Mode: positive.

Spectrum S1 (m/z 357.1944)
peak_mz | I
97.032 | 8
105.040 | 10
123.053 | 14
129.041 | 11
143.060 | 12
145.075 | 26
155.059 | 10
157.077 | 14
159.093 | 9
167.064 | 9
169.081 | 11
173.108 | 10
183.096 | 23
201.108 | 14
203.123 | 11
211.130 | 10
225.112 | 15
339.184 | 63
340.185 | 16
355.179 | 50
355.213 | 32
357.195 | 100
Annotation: Mass differences fit H2O to 339.184. Low-mass fragments fit 157.077 C10H9N2+, 143.060 C9H7N2+. Retention time: 182 s.

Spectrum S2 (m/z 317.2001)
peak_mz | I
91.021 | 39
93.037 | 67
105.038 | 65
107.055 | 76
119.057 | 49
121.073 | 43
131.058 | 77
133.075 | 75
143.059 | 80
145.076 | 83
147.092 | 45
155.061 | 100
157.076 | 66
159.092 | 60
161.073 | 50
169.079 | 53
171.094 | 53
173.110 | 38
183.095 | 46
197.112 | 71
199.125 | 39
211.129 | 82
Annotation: Low-mass fragments fit 159.092 C10H11N2+, 157.076 C10H9N2+, 145.076 C9H9N2+. Possible markers: 159.092 (tryptophan immonium). Retention time: 183 s.

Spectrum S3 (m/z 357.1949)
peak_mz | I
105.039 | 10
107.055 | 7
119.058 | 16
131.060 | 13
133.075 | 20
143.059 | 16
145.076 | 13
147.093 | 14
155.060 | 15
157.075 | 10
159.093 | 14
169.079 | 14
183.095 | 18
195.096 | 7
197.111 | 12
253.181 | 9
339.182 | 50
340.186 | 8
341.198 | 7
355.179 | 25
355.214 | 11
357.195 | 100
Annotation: Low-mass fragments fit 157.075 C10H9N2+, 145.076 C9H9N2+, 131.060 C8H7N2+. Retention time: 185 s.

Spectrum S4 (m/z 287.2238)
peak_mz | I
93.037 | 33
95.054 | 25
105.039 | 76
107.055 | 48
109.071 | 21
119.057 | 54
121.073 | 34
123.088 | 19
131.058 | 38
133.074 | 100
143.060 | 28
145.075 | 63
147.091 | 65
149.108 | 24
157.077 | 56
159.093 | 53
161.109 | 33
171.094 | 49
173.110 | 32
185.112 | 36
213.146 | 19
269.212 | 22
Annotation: Mass differences fit H2O to 269.212. Low-mass fragments fit 149.108 C9H13N2+, 147.091 C9H11N2+, 143.060 C9H7N2+. Retention time: 190 s.

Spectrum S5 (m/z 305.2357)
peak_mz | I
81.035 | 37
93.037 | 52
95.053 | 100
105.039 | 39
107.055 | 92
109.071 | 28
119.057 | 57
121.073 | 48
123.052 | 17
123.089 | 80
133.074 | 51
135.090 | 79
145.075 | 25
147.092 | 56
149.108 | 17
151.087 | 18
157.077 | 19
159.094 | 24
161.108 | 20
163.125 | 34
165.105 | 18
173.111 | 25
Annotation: Low-mass fragments fit 151.087 C8H11N2O+, 149.108 C9H13N2+, 147.092 C9H11N2+. Retention time: 192 s.

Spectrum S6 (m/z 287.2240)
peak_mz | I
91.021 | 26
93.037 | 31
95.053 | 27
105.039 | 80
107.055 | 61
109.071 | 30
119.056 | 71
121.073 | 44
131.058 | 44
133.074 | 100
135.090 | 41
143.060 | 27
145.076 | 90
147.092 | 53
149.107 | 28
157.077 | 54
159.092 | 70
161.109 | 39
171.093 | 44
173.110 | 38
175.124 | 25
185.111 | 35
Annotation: Low-mass fragments fit 159.092 C10H11N2+, 147.092 C9H11N2+, 145.076 C9H9N2+, 143.060 C9H7N2+. Possible markers: 159.092 (tryptophan immonium). Retention time: 192 s.

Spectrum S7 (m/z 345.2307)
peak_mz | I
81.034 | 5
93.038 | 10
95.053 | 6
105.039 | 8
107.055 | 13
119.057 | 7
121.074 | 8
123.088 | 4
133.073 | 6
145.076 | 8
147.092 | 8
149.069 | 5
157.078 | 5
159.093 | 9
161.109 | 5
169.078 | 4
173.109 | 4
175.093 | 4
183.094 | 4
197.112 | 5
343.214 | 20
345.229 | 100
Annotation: Low-mass fragments fit 147.092 C9H11N2+, 145.076 C9H9N2+. Retention time: 193 s.

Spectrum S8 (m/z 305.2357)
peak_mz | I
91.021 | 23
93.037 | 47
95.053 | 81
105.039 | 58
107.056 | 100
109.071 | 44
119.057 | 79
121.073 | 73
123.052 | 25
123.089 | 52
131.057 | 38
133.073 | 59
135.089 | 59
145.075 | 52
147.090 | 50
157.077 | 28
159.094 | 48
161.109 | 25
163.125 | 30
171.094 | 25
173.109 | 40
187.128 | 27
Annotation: No annotation. Retention time: 193 s.

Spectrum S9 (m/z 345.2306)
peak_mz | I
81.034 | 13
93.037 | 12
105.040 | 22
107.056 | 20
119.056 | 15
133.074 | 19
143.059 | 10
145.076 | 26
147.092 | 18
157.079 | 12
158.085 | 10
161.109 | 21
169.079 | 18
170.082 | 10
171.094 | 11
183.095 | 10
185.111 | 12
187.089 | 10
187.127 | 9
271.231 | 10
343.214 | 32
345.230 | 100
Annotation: Low-mass fragments fit 147.092 C9H11N2+, 145.076 C9H9N2+, 81.034 C5H5O+. Retention time: 194 s.

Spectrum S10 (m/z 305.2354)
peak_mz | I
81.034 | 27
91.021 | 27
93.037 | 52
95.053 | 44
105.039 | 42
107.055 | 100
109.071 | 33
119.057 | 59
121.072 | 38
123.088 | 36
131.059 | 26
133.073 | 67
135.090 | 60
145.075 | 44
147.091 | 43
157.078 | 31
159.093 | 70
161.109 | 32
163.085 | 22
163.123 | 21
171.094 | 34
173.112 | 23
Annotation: Low-mass fragments fit 163.123 C10H15N2+. Retention time: 195 s.

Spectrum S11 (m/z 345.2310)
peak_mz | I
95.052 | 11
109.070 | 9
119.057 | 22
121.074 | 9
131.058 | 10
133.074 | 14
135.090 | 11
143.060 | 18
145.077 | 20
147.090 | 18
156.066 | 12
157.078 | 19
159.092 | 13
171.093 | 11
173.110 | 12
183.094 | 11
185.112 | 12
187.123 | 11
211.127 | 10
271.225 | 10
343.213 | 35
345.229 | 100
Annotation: Low-mass fragments fit 159.092 C10H11N2+, 143.060 C9H7N2+. Possible markers: 159.092 (tryptophan immonium). Retention time: 197 s.

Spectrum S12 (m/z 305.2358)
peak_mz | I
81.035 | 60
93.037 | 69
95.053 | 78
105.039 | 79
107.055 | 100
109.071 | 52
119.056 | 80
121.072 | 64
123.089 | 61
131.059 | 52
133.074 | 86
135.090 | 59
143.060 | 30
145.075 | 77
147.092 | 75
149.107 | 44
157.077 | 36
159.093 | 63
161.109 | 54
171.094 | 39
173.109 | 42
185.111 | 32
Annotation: Unassigned. Retention time: 198 s.

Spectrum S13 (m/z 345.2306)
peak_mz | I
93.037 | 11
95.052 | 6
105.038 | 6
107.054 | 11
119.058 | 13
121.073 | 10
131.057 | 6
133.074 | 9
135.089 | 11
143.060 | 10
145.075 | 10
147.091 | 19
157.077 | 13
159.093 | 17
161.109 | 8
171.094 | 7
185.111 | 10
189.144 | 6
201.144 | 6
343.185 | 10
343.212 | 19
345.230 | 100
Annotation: Low-mass fragments fit 147.091 C9H11N2+, 143.060 C9H7N2+. Retention time: 198 s.

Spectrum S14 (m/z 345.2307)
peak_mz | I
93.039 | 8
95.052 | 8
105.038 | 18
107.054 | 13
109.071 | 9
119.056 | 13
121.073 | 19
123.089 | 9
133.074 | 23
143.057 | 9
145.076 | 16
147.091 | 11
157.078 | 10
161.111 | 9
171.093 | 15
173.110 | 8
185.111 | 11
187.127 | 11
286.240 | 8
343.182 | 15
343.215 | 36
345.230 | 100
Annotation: Low-mass fragments fit 147.091 C9H11N2+, 145.076 C9H9N2+. Retention time: 200 s.

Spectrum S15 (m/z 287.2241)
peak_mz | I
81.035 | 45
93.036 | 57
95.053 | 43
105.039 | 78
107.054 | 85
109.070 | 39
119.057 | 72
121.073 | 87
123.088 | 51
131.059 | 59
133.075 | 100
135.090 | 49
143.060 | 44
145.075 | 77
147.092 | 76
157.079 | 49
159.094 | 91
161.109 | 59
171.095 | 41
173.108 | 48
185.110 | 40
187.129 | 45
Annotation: Low-mass fragments fit 143.060 C9H7N2+. Retention time: 202 s.

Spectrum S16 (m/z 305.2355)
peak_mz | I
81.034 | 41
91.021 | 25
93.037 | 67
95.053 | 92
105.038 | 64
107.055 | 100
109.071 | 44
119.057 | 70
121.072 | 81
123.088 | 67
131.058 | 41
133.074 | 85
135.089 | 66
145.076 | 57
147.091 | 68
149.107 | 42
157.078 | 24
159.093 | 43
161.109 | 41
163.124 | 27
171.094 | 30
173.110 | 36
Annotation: Low-mass fragments fit 149.107 C9H13N2+. Retention time: 203 s.

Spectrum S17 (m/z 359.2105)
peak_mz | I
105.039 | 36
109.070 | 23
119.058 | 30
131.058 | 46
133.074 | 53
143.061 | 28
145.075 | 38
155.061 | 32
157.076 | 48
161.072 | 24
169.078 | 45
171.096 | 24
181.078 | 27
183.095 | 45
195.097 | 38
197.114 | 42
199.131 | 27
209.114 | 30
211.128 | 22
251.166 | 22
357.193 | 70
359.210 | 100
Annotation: Ion formula probably C22H28N2NaO+. Another ion of the same compound would help confirm this. Retention time: 207 s.

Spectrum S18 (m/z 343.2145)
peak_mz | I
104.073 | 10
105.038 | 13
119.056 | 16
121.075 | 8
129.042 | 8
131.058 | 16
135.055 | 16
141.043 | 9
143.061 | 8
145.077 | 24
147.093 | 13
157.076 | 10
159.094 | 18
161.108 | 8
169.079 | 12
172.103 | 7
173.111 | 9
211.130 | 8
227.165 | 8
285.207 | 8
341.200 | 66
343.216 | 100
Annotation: Low-mass fragments fit 157.076 C10H9N2+. Retention time: 209 s.

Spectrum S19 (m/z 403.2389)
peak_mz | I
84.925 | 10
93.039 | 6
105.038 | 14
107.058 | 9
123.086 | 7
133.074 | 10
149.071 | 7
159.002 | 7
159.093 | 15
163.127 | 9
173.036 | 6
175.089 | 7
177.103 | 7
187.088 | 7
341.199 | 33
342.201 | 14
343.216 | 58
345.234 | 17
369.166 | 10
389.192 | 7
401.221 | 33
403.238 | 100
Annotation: No annotation. Retention time: 210 s.

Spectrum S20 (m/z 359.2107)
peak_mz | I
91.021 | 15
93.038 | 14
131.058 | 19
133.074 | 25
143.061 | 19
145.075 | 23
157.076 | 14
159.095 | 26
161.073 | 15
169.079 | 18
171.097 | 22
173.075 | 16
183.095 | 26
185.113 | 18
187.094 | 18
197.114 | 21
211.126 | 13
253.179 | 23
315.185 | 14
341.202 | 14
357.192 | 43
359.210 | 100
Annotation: Ion formula probably C22H28N2NaO+. Another ion of the same compound would help confirm this. Retention time: 211 s.

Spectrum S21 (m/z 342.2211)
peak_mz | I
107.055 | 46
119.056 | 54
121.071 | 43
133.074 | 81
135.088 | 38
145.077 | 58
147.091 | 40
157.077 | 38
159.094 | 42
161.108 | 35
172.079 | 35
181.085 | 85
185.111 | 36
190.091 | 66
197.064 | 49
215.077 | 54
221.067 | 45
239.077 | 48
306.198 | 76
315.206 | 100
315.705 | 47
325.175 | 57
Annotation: No annotation. Retention time: 213 s.

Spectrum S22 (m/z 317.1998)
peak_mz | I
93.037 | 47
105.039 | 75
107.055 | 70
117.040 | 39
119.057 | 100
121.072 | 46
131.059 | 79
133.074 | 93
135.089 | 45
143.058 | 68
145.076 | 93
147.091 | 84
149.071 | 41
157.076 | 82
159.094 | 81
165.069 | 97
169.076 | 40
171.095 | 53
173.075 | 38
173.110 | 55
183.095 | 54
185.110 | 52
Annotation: Low-mass fragments fit 157.076 C10H9N2+, 147.091 C9H11N2+, 145.076 C9H9N2+. Retention time: 214 s.

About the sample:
Species: Sarcophyton glaucum
Mass spectrometer: maXis
Method: C18 reverse phase, ESI positive, maXis
Latitude and longitude as deposited: 7.27 N, 134.53 E
Setting: Short Drop-Off
Extract: dichloromethane-methanol (1:1)
Material: soft coral crude extract
Strain: S. glaucum clade F
Data set: Sarcophyton coral samples from Palau
MassIVE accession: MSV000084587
